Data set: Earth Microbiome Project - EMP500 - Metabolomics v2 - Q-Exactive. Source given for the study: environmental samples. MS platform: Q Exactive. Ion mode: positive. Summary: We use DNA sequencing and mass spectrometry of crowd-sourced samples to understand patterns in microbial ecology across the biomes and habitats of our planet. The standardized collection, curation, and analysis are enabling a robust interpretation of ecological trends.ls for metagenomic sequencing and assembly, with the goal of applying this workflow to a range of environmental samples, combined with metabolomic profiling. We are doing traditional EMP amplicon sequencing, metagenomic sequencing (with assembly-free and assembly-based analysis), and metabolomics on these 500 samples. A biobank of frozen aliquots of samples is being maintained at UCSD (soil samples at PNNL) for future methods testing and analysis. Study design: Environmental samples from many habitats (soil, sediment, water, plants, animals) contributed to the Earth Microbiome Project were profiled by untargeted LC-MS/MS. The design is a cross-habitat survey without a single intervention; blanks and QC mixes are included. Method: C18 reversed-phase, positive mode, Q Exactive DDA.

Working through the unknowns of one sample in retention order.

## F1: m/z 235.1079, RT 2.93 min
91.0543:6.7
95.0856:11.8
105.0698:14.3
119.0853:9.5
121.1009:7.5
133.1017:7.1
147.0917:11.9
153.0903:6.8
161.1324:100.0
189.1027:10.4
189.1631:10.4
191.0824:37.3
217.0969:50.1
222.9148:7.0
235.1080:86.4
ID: Best ion formula, uncertain: C12H15N2O3+.
Ranked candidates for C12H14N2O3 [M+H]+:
- 4-(2-hydroxyethyl)-6,7-dimethyl-1H-quinoxaline-2,3-dione, Cc1cc2[nH]c(=O)c(=O)n(CCO)c2cc1C, p=0.31
- 6-methyl-4-morpholin-4-yl-1H-furo[3,4-c]pyridin-3-one, Cc1cc2c(c(N3CCOCC3)n1)C(=O)OC2, p=0.04
- none of these, p=0.65
Fragment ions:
- 235.1080 C12H15N2O3+ precursor
- 217.0969 C12H13N2O2+ (H2O lost)
- 191.0824 C10H11N2O2+ (C2H4O lost)
- 189.1027 C11H13N2O+ (CH2O2 lost)
- 153.0903 C9H13O2+ (C3H2N2O lost)
- 147.0917 C9H11N2+ (C3H4O3 lost)
- 133.1017 C10H13+ (C2H2N2O3 lost)
- 121.1009 C9H13+ (C3H2N2O3 lost)
- 119.0853 C9H11+ (C3H4N2O3 lost)
- 105.0698 C8H9+ (C4H6N2O3 lost)
- 95.0856 C7H11+ (C5H4N2O3 lost)
- 91.0543 C7H7+ (C5H8N2O3 lost)

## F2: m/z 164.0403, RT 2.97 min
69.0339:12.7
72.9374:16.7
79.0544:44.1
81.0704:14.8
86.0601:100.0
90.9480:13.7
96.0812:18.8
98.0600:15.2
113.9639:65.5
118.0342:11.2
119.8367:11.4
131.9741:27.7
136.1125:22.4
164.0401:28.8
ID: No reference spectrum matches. Formula: undetermined. Losses from the precursor: CH2O2 to 118.0342.

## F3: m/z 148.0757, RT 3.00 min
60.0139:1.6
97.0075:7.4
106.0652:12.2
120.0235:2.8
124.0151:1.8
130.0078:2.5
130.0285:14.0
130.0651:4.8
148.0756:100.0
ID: Best ion formula, uncertain: C9H10NO+.
